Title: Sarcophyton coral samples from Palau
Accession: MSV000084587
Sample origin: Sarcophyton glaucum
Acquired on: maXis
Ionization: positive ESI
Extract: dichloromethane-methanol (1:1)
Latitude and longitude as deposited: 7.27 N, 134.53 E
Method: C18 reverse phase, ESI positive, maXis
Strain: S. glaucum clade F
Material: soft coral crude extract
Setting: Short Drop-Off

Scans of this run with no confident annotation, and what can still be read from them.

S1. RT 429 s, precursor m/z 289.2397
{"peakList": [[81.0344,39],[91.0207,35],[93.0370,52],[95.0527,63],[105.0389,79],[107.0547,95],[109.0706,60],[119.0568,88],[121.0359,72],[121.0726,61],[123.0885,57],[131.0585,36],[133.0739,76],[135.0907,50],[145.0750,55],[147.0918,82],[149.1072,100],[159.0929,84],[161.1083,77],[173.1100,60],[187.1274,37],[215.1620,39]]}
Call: Fragments with one fitting formula: 149.1072 C9H13N2+, 147.0918 C9H11N2+.

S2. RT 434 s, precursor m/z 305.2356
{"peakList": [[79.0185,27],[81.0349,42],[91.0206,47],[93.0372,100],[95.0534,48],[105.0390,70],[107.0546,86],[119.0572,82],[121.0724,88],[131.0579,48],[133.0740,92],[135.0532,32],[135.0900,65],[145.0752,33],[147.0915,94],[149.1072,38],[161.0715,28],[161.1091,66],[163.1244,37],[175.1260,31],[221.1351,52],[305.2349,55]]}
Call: Unknown.

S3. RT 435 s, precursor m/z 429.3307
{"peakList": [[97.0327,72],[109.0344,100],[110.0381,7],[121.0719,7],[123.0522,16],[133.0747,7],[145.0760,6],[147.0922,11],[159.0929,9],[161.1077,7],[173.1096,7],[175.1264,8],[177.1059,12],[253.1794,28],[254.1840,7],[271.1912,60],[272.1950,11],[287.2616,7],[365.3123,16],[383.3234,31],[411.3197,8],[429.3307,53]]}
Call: Precursor loses CH2O2 to 383.3234. Fragments with one fitting formula: 161.1077 C10H13N2+, 147.0922 C9H11N2+, 145.0760 C9H9N2+.

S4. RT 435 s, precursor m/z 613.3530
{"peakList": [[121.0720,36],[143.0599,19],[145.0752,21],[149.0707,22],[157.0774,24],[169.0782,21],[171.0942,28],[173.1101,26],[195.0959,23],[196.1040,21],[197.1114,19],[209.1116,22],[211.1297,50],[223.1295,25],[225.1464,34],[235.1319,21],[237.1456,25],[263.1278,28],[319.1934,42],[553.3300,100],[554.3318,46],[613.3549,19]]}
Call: Precursor loses C2H4O2 to 553.3300. Fragments with one fitting formula: 143.0599 C9H7N2+.

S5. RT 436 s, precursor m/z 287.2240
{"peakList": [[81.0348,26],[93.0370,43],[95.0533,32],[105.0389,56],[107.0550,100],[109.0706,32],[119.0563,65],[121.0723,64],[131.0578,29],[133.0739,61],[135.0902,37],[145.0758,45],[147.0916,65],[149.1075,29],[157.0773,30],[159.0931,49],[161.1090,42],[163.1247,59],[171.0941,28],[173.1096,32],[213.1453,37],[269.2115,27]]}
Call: Fragments with one fitting formula: 149.1075 C9H13N2+, 147.0916 C9H11N2+, 145.0758 C9H9N2+.

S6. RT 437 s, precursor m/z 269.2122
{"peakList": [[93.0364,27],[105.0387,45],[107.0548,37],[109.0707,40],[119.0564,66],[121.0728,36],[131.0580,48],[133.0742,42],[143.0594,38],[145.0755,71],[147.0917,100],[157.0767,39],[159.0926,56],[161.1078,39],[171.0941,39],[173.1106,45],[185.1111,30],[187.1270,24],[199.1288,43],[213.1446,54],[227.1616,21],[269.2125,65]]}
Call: Unassigned.

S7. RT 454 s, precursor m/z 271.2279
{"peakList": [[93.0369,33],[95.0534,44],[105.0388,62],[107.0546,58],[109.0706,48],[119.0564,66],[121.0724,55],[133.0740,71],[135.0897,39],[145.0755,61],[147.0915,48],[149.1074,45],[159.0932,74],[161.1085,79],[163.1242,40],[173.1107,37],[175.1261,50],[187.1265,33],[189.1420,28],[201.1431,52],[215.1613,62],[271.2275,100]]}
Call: Unassigned.

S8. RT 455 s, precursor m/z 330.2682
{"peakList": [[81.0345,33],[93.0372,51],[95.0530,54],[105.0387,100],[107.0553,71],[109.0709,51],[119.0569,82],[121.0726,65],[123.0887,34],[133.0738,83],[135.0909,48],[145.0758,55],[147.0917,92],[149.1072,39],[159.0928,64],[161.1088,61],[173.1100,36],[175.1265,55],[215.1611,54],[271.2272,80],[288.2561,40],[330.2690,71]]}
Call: Precursor loses C2H2O to 288.2561.

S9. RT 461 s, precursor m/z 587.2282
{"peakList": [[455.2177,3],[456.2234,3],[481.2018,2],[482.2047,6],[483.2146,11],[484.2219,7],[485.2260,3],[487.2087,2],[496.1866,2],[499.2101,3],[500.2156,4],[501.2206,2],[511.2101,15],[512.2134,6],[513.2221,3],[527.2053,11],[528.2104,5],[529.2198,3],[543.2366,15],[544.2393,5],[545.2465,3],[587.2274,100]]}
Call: Precursor loses CO2 to 543.2366, C2H4O2 to 527.2053. Tentative formulas, best first: C26H39N2O11S+, score 0.15.

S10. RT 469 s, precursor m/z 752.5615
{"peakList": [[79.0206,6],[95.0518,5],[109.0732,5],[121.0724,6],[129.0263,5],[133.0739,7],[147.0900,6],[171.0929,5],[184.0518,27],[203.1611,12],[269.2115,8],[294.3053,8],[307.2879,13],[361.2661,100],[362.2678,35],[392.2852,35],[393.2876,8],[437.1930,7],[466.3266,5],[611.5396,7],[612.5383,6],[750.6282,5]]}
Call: A weak lead: PE O-38:5, C43H78NO7P, [M+H]+. This scan alone may not settle the call. Estimated probability 0.60.
Fragment ions: 269.2115 = C16H29O3+ | 611.5396 = C41H71O3+

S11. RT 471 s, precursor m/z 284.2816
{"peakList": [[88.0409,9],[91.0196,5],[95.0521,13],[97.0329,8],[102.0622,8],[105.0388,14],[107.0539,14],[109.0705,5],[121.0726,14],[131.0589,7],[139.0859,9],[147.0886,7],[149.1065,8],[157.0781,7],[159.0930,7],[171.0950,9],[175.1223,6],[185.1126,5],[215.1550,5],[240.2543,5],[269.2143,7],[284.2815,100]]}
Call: Unknown.

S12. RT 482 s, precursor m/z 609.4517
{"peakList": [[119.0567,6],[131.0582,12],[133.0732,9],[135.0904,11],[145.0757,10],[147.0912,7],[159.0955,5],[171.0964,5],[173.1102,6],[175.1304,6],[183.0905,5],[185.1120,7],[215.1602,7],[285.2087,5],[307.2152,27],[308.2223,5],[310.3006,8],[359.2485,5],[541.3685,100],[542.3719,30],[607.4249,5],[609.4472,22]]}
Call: Fragments with one fitting formula: 147.0912 C9H11N2+, 145.0757 C9H9N2+.

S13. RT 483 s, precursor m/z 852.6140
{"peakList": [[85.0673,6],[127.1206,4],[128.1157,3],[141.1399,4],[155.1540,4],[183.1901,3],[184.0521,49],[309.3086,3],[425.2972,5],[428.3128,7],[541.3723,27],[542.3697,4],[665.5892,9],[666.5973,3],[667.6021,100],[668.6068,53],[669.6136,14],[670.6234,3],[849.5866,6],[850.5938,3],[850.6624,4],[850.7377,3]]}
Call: Best ion formula, uncertain: C48H87NO9P+. Estimated probability 0.52.
Fragment ions: 428.3128 = C20H47NO6P+ | 667.6021 = C45H79O3+

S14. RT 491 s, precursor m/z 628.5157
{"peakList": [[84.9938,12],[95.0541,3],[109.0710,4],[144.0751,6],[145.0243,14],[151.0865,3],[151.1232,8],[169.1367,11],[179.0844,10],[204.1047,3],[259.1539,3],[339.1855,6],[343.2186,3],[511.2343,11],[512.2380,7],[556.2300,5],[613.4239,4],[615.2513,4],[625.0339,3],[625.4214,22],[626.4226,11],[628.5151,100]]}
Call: Fragments with one fitting formula: 151.1232 C9H15N2+, 151.0865 C8H11N2O+.

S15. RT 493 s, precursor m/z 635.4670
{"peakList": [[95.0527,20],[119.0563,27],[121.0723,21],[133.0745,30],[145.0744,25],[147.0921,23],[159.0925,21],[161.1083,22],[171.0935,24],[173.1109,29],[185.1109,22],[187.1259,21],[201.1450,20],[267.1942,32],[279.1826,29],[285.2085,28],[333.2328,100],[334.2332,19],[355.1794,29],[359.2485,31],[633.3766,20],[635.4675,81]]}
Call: Fragments with one fitting formula: 147.0921 C9H11N2+.

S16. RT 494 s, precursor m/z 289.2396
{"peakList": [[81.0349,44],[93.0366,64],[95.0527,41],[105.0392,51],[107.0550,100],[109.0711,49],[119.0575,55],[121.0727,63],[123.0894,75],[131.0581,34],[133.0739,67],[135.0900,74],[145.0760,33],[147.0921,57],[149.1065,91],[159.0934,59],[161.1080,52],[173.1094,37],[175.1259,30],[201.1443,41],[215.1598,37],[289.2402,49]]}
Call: Fragments with one fitting formula: 147.0921 C9H11N2+, 145.0760 C9H9N2+.

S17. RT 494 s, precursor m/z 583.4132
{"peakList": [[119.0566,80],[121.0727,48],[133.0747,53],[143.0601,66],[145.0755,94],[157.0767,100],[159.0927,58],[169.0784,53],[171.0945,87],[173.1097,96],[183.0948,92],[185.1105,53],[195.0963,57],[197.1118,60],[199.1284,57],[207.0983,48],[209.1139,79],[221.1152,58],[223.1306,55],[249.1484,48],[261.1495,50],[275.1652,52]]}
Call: Fragments with one fitting formula: 145.0755 C9H9N2+, 143.0601 C9H7N2+.

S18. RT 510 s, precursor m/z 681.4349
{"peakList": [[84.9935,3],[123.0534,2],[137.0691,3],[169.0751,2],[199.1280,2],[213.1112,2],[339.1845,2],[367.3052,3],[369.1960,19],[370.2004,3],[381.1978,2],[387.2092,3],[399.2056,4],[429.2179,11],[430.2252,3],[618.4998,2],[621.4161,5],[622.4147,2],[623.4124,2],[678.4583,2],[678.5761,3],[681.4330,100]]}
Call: No confident match or formula.

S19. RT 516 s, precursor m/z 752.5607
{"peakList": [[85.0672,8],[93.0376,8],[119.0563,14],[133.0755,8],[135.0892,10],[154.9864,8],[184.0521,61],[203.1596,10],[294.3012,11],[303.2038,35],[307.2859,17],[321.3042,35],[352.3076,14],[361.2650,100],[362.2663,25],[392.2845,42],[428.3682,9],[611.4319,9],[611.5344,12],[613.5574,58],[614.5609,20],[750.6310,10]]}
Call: Fragments with one fitting formula: 133.0755 C8H9N2+.

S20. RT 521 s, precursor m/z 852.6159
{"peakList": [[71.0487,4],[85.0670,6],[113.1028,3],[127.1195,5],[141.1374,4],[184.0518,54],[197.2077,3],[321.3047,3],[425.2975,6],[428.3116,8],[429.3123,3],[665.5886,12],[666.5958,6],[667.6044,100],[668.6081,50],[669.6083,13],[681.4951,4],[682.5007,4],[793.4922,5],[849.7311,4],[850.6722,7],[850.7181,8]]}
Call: Best ion formula, uncertain: C48H87NO9P+. Estimated probability 0.52.
Fragment ions: 665.5886 = C45H77O3+ | 666.5958 = C41H81NO3P+ | 667.6044 = C45H79O3+ | 668.6081 = C41H83NO3P+

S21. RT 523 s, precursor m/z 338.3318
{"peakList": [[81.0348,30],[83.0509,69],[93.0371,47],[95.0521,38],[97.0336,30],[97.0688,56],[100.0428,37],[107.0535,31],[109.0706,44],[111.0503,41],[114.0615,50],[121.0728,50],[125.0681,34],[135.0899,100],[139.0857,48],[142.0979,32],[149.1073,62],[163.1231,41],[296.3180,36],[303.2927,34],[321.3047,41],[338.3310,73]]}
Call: Precursor loses NH3 to 321.3047.

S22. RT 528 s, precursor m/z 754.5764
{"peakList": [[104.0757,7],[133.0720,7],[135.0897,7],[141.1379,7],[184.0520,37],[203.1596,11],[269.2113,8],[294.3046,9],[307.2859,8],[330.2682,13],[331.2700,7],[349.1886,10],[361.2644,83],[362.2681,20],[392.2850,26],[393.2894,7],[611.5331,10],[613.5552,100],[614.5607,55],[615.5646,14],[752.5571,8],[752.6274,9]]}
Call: Best ion formula, uncertain: C43H81NO7P+. Estimated probability 0.52.
Fragment ions: 269.2113 = C16H29O3+ | 613.5552 = C41H73O3+
